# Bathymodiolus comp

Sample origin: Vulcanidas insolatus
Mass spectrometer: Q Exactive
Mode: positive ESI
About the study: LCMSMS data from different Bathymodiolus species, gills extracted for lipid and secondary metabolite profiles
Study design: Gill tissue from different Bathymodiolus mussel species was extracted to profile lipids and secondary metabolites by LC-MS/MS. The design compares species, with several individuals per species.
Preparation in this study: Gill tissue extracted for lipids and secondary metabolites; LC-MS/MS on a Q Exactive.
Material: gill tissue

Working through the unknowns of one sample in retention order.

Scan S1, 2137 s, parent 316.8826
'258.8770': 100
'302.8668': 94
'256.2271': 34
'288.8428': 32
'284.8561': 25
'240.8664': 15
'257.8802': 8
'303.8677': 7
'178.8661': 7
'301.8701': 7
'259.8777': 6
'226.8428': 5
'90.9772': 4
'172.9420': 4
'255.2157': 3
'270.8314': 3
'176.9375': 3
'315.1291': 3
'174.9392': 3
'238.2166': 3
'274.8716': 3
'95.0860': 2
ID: Likely inorganic or metal-containing ion. Confidence 0.80.

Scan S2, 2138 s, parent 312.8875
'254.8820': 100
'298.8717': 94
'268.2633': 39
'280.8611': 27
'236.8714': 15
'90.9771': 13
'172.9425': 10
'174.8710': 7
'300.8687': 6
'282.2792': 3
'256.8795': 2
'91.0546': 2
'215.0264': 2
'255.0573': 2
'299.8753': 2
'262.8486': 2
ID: Likely inorganic or metal-containing ion. Confidence 0.80.

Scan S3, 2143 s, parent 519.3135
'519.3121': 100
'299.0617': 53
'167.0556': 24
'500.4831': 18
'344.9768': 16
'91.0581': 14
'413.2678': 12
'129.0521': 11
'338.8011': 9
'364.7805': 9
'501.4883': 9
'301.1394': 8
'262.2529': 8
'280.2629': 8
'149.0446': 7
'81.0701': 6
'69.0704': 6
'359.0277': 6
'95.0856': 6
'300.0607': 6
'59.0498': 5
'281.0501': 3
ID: Likely siloxane background ion. This scan alone may not settle the call. Confidence 0.93.

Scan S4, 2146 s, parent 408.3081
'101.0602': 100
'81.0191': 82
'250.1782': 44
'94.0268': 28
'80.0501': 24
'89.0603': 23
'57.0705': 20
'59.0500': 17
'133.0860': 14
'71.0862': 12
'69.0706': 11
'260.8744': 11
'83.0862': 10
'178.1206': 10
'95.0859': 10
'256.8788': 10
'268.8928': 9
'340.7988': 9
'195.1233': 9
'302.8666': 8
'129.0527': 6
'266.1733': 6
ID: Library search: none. No confident formula. Small ions: 133.0860 C6H13O3+, 101.0602 C5H9O2+, 95.0859 C7H11+, 89.0603 C4H9O2+, 83.0862 C6H11+, 80.0501 C5H6N+, 71.0862 C5H11+, 69.0706 C5H9+, 57.0705 C4H9+.

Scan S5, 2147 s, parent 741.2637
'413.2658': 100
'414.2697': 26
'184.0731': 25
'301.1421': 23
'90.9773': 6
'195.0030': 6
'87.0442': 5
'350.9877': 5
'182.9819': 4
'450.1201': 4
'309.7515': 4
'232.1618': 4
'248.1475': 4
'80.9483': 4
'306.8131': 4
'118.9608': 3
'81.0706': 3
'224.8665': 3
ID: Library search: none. No confident formula.

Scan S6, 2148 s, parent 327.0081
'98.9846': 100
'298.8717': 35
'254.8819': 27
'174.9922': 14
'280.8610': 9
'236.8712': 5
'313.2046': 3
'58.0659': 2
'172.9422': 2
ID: Tentative composition C9H19Cl3O4P+.

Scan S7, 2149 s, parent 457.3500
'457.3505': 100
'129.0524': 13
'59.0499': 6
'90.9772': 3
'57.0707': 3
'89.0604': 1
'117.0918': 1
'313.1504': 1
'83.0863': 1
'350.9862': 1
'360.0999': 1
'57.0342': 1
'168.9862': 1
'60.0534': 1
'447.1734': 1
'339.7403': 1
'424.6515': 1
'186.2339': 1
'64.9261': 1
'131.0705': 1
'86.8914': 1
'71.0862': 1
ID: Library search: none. No confident formula. Small ions: 131.0705 C6H11O3+, 117.0918 C6H13O2+, 89.0604 C4H9O2+, 83.0863 C6H11+.

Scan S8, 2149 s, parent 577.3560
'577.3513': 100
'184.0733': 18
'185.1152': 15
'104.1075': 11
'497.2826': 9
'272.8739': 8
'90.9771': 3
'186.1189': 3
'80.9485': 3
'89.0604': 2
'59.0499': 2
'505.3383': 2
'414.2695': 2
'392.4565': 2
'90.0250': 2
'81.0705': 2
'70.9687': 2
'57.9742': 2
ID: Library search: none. No confident formula. Small ions: 104.1075 C5H14NO+, 89.0604 C4H9O2+, 81.0705 C6H9+.

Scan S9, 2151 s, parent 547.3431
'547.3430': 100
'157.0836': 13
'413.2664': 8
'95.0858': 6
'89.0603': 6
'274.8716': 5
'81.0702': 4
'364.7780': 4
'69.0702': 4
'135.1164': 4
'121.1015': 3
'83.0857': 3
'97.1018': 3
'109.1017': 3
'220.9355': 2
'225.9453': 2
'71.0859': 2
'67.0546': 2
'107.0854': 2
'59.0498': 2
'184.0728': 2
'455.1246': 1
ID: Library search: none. No confident formula. Small ions: 121.1015 C9H13+, 109.1017 C8H13+, 107.0854 C8H11+, 97.1018 C7H13+, 95.0858 C7H11+, 89.0603 C4H9O2+, 83.0857 C6H11+, 81.0702 C6H9+, 71.0859 C5H11+, 69.0702 C5H9+, 67.0546 C5H7+, 59.0498 C3H7O+.

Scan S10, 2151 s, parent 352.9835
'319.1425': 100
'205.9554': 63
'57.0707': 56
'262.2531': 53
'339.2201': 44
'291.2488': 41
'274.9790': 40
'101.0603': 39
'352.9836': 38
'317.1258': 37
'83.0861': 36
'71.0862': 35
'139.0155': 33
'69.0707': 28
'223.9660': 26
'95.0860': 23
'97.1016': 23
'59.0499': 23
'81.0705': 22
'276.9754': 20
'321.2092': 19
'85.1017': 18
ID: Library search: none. No confident formula. Small ions: 101.0603 C5H9O2+, 97.1016 C7H13+, 95.0860 C7H11+, 85.1017 C6H13+, 83.0861 C6H11+, 81.0705 C6H9+, 71.0862 C5H11+.

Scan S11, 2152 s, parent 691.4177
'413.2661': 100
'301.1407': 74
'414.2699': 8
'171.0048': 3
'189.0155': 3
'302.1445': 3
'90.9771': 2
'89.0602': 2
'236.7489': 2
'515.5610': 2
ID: Ion C40H60NaO8+, likely [M+Na]+ of C40H60O8; structure open.

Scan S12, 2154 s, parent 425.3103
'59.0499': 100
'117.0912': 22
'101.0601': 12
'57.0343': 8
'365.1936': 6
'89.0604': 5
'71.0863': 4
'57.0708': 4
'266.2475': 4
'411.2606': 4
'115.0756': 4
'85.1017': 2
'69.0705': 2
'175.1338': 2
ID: [M+H]+ of C21H44O8, probably PPG (7), CC(O)COC(C)COC(C)COC(C)COC(C)COC(C)COC(C)CO. Likely class: Organooxygen compounds. Confidence 0.71.
Structure candidates for C21H44O8 [M+H]+, most likely first: 0.71 PPG (7), CC(O)COC(C)COC(C)COC(C)COC(C)COC(C)COC(C)CO; 0.29 none of these
Peak assignments: 57.0343: C3H5O+; 57.0708: C4H9+; 59.0499: C3H7O+; 71.0863: C5H11+; 89.0604: C4H9O2+; 101.0601: C5H9O2+; 117.0912: C6H13O2+

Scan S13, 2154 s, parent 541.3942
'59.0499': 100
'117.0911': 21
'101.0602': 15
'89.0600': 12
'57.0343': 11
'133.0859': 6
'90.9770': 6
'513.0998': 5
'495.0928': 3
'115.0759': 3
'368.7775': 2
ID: Tentatively PPG (9), CC(O)COC(C)COC(C)COC(C)COC(C)COC(C)COC(C)COC(C)COC(C)CO (C27H56O10, [M+H]+). Likely class: Organooxygen compounds. Confidence 0.62.
Structure candidates for C27H56O10 [M+H]+, most likely first: 0.62 PPG (9), CC(O)COC(C)COC(C)COC(C)COC(C)COC(C)COC(C)COC(C)COC(C)CO; 0.38 none of these
Peak assignments: 57.0343: C3H5O+; 59.0499: C3H7O+; 89.0600: C4H9O2+; 101.0602: C5H9O2+; 117.0911: C6H13O2+; 133.0859: C6H13O3+

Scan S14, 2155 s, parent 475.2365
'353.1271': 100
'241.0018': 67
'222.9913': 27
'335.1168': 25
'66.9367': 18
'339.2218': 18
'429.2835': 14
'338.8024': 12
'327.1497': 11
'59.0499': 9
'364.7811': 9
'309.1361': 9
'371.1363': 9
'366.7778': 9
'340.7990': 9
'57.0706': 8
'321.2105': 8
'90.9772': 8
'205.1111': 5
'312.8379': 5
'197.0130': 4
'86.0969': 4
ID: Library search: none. No confident formula. Small ions: 59.0499 C3H7O+, 57.0706 C4H9+.

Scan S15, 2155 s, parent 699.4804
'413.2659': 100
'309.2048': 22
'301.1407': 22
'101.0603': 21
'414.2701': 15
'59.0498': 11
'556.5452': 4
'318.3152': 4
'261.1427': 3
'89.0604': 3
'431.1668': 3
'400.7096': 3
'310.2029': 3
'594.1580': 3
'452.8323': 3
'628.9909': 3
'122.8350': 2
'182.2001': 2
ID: Tentative composition C40H68NaO8+.

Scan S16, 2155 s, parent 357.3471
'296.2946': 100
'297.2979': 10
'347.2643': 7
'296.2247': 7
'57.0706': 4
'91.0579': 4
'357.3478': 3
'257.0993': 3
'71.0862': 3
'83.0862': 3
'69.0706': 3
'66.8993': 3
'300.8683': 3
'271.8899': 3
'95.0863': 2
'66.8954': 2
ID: Tentative composition C21H45N2O2+.

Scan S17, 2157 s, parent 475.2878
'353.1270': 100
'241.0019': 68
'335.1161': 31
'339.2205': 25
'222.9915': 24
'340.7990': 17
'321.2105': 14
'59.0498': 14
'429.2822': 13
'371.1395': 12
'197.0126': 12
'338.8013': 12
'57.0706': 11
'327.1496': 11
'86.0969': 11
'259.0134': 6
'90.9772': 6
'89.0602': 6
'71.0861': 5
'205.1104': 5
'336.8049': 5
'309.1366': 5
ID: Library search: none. No confident formula. Small ions: 89.0602 C4H9O2+, 86.0969 C5H12N+, 71.0861 C5H11+, 59.0498 C3H7O+, 57.0706 C4H9+.

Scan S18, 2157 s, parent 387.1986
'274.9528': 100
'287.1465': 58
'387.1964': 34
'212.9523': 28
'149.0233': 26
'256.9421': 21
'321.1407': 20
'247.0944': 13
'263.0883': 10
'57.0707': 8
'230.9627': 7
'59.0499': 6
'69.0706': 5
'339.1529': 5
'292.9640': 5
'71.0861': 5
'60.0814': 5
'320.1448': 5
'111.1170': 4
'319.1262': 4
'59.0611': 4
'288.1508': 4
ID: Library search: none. No confident formula. Small ions: 69.0706 C5H9+, 59.0499 C3H7O+.

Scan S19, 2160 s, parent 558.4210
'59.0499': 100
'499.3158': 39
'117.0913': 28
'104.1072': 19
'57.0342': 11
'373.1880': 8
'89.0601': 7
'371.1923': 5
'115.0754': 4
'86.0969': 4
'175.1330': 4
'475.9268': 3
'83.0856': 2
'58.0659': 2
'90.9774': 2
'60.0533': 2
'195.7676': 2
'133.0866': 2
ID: [M+NH4]+ of C27H56O10, probably PPG (9), CC(O)COC(C)COC(C)COC(C)COC(C)COC(C)COC(C)COC(C)COC(C)CO. Likely class: Organooxygen compounds. Confidence 0.88.
Structure candidates for C27H56O10 [M+NH4]+, most likely first: 0.88 PPG (9), CC(O)COC(C)COC(C)COC(C)COC(C)COC(C)COC(C)COC(C)COC(C)CO; 0.12 none of these
Peak assignments: 57.0342: C3H5O+; 59.0499: C3H7O+; 89.0601: C4H9O2+; 115.0754: C6H11O2+; 117.0913: C6H13O2+; 175.1330: C9H19O3+

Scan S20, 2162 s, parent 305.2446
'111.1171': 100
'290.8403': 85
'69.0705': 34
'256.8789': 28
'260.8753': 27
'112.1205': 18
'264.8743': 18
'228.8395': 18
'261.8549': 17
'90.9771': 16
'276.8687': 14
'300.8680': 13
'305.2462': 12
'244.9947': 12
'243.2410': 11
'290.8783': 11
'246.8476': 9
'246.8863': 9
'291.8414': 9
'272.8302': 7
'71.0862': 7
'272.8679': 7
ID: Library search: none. No confident formula. Small ions: 111.1171 C8H15+, 71.0862 C5H11+, 69.0705 C5H9+.

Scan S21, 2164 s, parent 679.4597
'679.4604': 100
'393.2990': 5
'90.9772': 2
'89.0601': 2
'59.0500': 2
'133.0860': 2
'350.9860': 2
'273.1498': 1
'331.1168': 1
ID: Ion formula C33H68NaO12+; adduct and structure open. Another ion of the same compound would help confirm this.

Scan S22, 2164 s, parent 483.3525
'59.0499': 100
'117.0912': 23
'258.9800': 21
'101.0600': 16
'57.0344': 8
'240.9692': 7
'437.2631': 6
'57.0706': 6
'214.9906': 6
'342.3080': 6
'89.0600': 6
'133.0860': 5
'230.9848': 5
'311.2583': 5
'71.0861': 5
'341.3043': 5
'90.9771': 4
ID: Likely PPG (8), CC(O)COC(C)COC(C)COC(C)COC(C)COC(C)COC(C)COC(C)CO or a close isomer (C24H50O9, [M+H]+). Likely class: Organooxygen compounds. Confidence 0.78.
Structure candidates for C24H50O9 [M+H]+, most likely first: 0.22 PPG (8), CC(O)COC(C)COC(C)COC(C)COC(C)COC(C)COC(C)COC(C)CO; 0.13 CC(O)COC(C)COC(C)COC(C)COCC(C)OCC(C)OCC(C)OCC(C)O; 0.65 none of these
Peak assignments: 57.0344: C3H5O+; 57.0706: C4H9+; 59.0499: C3H7O+; 71.0861: C5H11+; 89.0600: C4H9O2+; 101.0600: C5H9O2+; 117.0912: C6H13O2+; 133.0860: C6H13O3+
